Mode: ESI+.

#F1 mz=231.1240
90.9767 | 31
107.0604 | 9 C6H7N2+
148.0868 | 16 C8H10N3+ (C4H5NO lost)
149.0711 | 25 C8H9N2O+ (C4H6N2 lost)
150.0661 | 12 C7H8N3O+ (C5H7N lost)
162.9979 | 48
189.1145 | 14 C10H13N4+ (C2H2O lost)
190.0974 | 19 C10H12N3O+ (C2H3N lost)
190.1162 | 6
231.1239 | 100 C12H15N4O+ (precursor)
Identity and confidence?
Ion formula C12H15N4O+; adduct and structure open. This scan alone may not settle the call. Estimated probability 0.97. RT 456 s.

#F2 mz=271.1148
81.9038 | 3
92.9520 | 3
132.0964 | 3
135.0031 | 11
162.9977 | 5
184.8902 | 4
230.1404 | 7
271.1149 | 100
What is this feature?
Likely inorganic or metal-containing ion. This scan alone may not settle the call. Estimated probability 0.76. RT 456 s.

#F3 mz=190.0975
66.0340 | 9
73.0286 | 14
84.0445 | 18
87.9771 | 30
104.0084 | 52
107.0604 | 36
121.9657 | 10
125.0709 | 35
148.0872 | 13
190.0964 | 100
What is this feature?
Tentative composition C10H12N3O+. RT 451 s.

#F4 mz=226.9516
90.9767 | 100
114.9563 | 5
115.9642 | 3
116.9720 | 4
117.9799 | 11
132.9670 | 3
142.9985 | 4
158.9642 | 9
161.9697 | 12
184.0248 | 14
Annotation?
Likely inorganic or metal-containing ion. Estimated probability 0.80. RT 458 s.

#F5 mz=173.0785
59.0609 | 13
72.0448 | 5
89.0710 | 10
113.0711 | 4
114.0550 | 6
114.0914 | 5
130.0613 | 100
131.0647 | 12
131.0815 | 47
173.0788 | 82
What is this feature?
Small ions: 131.0815 C5H11N2O2+, 114.0550 C5H8NO2+. RT 450 s.

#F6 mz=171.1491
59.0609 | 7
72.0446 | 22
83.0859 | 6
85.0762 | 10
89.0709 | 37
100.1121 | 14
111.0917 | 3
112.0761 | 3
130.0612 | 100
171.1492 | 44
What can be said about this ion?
Ion C9H19N2O+, likely [M+H]+ of C9H18N2O; structure open. RT 454 s.

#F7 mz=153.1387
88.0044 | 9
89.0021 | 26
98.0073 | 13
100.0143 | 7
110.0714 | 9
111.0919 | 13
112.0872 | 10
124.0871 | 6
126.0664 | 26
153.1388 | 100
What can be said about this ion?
Tentative composition C9H17N2+. This scan alone may not settle the call. RT 448 s.

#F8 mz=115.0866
56.0500 | 30 C3H6N+ (C2H5NO lost)
57.0339 | 2
59.0609 | 31 C2H7N2+ (C3H4O lost)
60.0449 | 5 C2H6NO+ (C3H5N lost)
70.0654 | 5 C4H8N+ (CH3NO lost)
72.0811 | 4 C4H10N+ (HNCO lost)
73.0763 | 100 C3H9N2+ (C2H2O lost)
74.0603 | 12 C3H8NO+ (C2H3N lost)
74.0966 | 3
115.0869 | 9 C5H11N2O+ (precursor)
Annotation?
Ion C5H11N2O+, likely [M+H]+ of C5H10N2O; structure open. Estimated probability 0.90. RT 458 s.
Ranked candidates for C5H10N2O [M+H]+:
- N-(1-aminopropylidene)acetamide, CCC(N)=NC(C)=O 0.10
- N-ethanimidoyl-N-methylacetamide, CC(=N)N(C)C(C)=O 0.05
- something else 0.85

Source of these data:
Source given for the study: environmental samples
MS platform: Q Exactive
Study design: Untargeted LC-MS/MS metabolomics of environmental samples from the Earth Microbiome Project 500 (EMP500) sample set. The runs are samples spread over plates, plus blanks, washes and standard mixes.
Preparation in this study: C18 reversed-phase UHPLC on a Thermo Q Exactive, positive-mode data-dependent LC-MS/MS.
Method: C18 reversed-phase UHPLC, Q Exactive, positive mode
Dataset: EMP 500 Metabolomics
Keywords: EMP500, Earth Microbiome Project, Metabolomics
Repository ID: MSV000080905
